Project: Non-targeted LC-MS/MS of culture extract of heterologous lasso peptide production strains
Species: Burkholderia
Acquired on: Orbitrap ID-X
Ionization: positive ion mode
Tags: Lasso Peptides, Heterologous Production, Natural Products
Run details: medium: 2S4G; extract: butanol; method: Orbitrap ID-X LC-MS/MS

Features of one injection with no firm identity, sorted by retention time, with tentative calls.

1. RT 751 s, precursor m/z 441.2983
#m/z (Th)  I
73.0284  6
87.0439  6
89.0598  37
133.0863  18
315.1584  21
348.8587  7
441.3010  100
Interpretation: Fragments with one fitting formula: 133.0863 C6H13O3+, 89.0598 C4H9O2+, 87.0439 C4H7O2+, 73.0284 C3H5O2+. Often a marker: 133.0863 (polyethylene glycol unit), 89.0598 (polyethylene glycol unit); isomers are possible.

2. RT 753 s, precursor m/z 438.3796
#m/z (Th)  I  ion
89.0594  100
133.0858  60
151.0963  5  C6H15O4+
177.1122  8
195.1228  7  C8H19O5+
239.1493  65  C10H23O6+
Interpretation: Ion C23H52NO6+, likely [M+NH4]+ of C23H48O6; structure open. Confidence 0.89.
Structure candidates for C23H48O6 [M+NH4]+, most likely first: 2-[2-[2-[2-(2-tridecoxyethoxy)ethoxy]ethoxy]ethoxy]ethanol, CCCCCCCCCCCCCOCCOCCOCCOCCOCCO 20% | CCCCCCCCCCCC(C)OCCOCCOCCOCCOCCO (in silico) 11% | none of these 69%

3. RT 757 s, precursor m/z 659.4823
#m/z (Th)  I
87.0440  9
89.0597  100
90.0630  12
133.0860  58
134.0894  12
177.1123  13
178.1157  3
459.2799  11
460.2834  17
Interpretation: Fragments with one fitting formula: 133.0860 C6H13O3+, 89.0597 C4H9O2+, 87.0440 C4H7O2+. Often a marker: 133.0860 (polyethylene glycol unit), 89.0597 (polyethylene glycol unit); isomers are possible.

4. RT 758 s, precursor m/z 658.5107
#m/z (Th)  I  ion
87.0440  10  C4H7O2+
89.0597  100  C4H9O2+
90.0631  13
133.0860  58  C6H13O3+
134.0894  11
177.1124  12  C8H17O4+
178.1158  3
221.1387  3
459.2799  12  C20H43O11+
460.2835  17
Interpretation: Ion C33H72NO11+, likely [M+NH4]+ of C33H68O11; structure open. Confidence 0.75.
Structure candidates for C33H68O11 [M+NH4]+, most likely first: CCCCCCCCCCCC(C)OCCOCCOCCOCCOCCOCCOCCOCCOCCOCCO 21% | C13-Alcohol-10-ethoxylate, CCCCCCCCCCCCCOCCOCCOCCOCCOCCOCCOCCOCCOCCOCCO 17% | none of these 62%

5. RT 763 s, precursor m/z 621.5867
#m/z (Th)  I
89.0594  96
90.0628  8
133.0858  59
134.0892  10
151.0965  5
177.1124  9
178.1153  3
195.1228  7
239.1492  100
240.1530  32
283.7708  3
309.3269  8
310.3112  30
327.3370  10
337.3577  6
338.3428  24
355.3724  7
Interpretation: Fragments with one fitting formula: 133.0858 C6H13O3+, 89.0594 C4H9O2+. Often a marker: 133.0858 (polyethylene glycol unit), 89.0594 (polyethylene glycol unit); isomers are possible.

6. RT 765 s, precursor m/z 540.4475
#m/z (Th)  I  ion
87.0440  3
89.0597  100
133.0860  67
177.1124  13
239.1493  4  C10H23O6+
283.1759  5  C12H27O7+
327.2018  54  C14H31O8+
Interpretation: [M+NH4]+ of C28H58O8; a weak lead is CCCCCCCCCCCCCCOCCOCCOCCOCCOCCOCCOCCO or something close to it. Class: Organooxygen compounds. Confidence 0.61.
Structure candidates for C28H58O8 [M+NH4]+, most likely first: CCCCCCCCCCCCCCOCCOCCOCCOCCOCCOCCOCCO 61% | none of these 39%

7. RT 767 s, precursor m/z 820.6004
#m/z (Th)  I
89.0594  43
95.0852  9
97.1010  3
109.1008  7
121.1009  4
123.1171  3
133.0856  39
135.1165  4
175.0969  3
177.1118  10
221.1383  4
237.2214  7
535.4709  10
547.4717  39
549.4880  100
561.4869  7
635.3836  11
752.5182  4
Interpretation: Fragments with one fitting formula: 109.1008 C8H13+, 95.0852 C7H11+, 89.0594 C4H9O2+. Often a marker: 89.0594 (polyethylene glycol unit); isomers are possible.

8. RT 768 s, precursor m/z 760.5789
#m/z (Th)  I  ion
87.0437  12  C4H7O2+
89.0594  100  C4H9O2+
131.0700  5  C6H11O3+
133.0856  88  C6H13O3+
175.0963  5  C8H15O4+
177.1120  21  C8H17O4+
221.1382  7  C10H21O5+
283.1751  4  C12H27O7+
309.1896  3
547.3323  35  C24H51O13+
760.5778  8  precursor
Interpretation: Ion C38H82NO13+, likely [M+NH4]+ of C38H78O13; structure open. Class: Organooxygen compounds. Confidence 0.81.
Structure candidates for C38H78O13 [M+NH4]+, most likely first: CCCCCCCCCCCCCCOCCOCCOCCOCCOCCOCCOCCOCCOCCOCCOCCOCCO 36% | CCCCCCCCCCCCC(C)OCCOCCOCCOCCOCCOCCOCCOCCOCCOCCOCCOCCO (in silico) 3% | none of these 61%

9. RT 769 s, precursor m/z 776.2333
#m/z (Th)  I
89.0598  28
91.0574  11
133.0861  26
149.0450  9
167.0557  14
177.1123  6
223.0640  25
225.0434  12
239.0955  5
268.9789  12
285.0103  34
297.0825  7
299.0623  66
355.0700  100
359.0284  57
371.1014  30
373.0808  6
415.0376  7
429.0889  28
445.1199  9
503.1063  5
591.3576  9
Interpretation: Likely siloxane background ion. Confidence 0.95.

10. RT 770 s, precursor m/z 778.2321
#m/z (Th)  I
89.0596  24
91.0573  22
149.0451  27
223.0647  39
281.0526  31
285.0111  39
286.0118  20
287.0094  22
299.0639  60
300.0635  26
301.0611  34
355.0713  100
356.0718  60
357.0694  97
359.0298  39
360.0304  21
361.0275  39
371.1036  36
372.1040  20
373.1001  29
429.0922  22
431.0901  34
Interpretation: Fragments with one fitting formula: 89.0596 C4H9O2+. Often a marker: 89.0596 (polyethylene glycol unit); isomers are possible.

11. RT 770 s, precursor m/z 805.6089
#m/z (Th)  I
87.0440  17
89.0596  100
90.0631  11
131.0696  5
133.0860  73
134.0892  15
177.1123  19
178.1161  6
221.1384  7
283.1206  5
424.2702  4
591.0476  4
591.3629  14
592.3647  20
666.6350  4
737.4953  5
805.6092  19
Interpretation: Fragments with one fitting formula: 133.0860 C6H13O3+, 89.0596 C4H9O2+, 87.0440 C4H7O2+. Often a marker: 133.0860 (polyethylene glycol unit), 89.0596 (polyethylene glycol unit); isomers are possible.

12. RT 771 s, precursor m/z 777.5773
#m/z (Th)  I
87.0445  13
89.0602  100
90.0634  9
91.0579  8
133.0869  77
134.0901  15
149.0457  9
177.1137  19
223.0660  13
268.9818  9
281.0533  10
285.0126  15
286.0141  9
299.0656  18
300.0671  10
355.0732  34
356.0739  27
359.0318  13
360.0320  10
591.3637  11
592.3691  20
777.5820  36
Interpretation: Fragments with one fitting formula: 149.0457 C6H5N4O+, 89.0602 C4H9O2+, 87.0445 C4H7O2+. Often a marker: 89.0602 (polyethylene glycol unit); isomers are possible.

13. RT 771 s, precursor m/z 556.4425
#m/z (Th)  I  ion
87.0441  5  C4H7O2+
89.0597  100  C4H9O2+
133.0861  62  C6H13O3+
177.1124  13  C8H17O4+
283.1760  4
327.2018  4
371.2282  38  C16H35O9+
Interpretation: [M+NH4]+ of C28H58O9; probably Octaethylene glycol monododecyl ether, CCCCCCCCCCCCOCCOCCOCCOCCOCCOCCOCCOCCO or a near isomer. Confidence 0.71.
Structure candidates for C28H58O9 [M+NH4]+, most likely first: Octaethylene glycol monododecyl ether, CCCCCCCCCCCCOCCOCCOCCOCCOCCOCCOCCOCCO 71% | none of these 29%

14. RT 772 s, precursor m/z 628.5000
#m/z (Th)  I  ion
87.0438  6  C4H7O2+
89.0594  100  C4H9O2+
90.0628  15
133.0856  59  C6H13O3+
134.0890  14
177.1120  11  C8H17O4+
178.1152  4
221.1381  3
415.2544  18  C18H39O10+
416.2579  23
Interpretation: Ion C32H70NO10+, likely [M+NH4]+ of C32H66O10; structure open. Confidence 0.80.
Structure candidates for C32H66O10 [M+NH4]+, most likely first: CCCCCCCCCCCCCCOCCOCCOCCOCCOCCOCCOCCOCCOCCO 29% | CCCCCCCCCCCCC(C)OCCOCCOCCOCCOCCOCCOCCOCCOCCO (in silico) 4% | none of these 67%

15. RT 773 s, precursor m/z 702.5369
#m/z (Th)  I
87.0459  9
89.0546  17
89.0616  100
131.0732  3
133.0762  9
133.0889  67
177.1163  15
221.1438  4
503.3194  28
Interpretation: Best ion formula, uncertain: C35H76NO12+. Much of the strong signal is not assigned to this ion.

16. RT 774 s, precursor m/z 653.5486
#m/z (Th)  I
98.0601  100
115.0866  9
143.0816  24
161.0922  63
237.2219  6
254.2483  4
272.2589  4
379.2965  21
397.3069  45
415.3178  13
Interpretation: Candidate ion formulas, none certain: C38H73N2O6+, score 0.12. Fragments with one fitting formula: 161.0922 C6H13N2O3+, 143.0816 C6H11N2O2+, 115.0866 C5H11N2O+, 98.0601 C5H8NO+.

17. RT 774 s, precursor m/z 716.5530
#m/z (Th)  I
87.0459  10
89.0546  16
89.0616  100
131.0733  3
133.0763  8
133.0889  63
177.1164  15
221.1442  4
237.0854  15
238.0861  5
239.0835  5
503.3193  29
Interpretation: Best ion formula, uncertain: C36H78NO12+. This scan alone may not settle the call. Much of the strong signal is not assigned to this ion.

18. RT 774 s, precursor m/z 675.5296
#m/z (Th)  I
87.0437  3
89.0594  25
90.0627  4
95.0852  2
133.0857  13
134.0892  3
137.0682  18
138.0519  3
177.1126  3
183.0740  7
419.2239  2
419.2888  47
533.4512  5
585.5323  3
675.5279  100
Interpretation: Fragments with one fitting formula: 133.0857 C6H13O3+, 89.0594 C4H9O2+, 87.0437 C4H7O2+. Often a marker: 133.0857 (polyethylene glycol unit), 89.0594 (polyethylene glycol unit); isomers are possible.

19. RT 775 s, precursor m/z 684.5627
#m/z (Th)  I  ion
83.0860  4
85.1016  7  C6H13+
87.0444  6  C4H7O2+
89.0601  100
97.1017  6  C7H13+
117.0917  7  C6H13O2+
133.0867  51
177.1133  13
221.0855  3
225.0447  4
239.0962  4
341.0213  4
341.3448  7
355.0737  6
359.0318  10
385.3705  4
415.2555  4
429.0933  6
537.4876  4
667.5400  6
684.5698  4  precursor
Interpretation: [M+NH4]+ of C36H74O10; a weak lead is CCCCCCCCCCCCCCCCCCOCCOCCOCCOCCOCCOCCOCCOCCOCCO or something close to it. Class: Organooxygen compounds. Confidence 0.51.
Structure candidates for C36H74O10 [M+NH4]+, most likely first: CCCCCCCCCCCCCCCCCCOCCOCCOCCOCCOCCOCCOCCOCCOCCO 37% | none of these 63%

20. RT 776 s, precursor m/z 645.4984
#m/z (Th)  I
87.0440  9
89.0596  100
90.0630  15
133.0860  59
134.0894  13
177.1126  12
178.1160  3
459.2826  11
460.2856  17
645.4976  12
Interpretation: Ion C32H70NO11+, likely [M+NH4]+ of C32H66O11; structure open. The selected precursor is its M+1 isotope peak. Confidence 0.84.

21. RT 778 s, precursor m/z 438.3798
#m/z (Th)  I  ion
89.0594  100
133.0858  57
151.0964  6  C6H15O4+
177.1122  8
195.1228  7  C8H19O5+
239.1492  63  C10H23O6+
Interpretation: Ion C23H52NO6+, likely [M+NH4]+ of C23H48O6; structure open. Confidence 0.89.
Structure candidates for C23H48O6 [M+NH4]+, most likely first: 2-[2-[2-[2-(2-tridecoxyethoxy)ethoxy]ethoxy]ethoxy]ethanol, CCCCCCCCCCCCCOCCOCCOCCOCCOCCO 20% | CCCCCCCCCCCC(C)OCCOCCOCCOCCOCCO (in silico) 11% | none of these 69%

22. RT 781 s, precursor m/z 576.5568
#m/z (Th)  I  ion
89.0596  50
133.0859  26
151.0965  5  C6H15O4+
177.1122  7
195.1227  100  C8H19O5+
Interpretation: Ion C34H74NO5+, likely [M+NH4]+ of C34H70O5; structure open. Confidence 0.87.
Structure candidates for C34H70O5 [M+NH4]+, most likely first: CCCCCCCCCCCCCCCCCCCCCCCCCCOCCOCCOCCOCCO (in silico) 17% | CCCCCCCCCCCCCOCCOCCOCCOCCOCCCCCCCCCCCCC 7% | none of these 76%
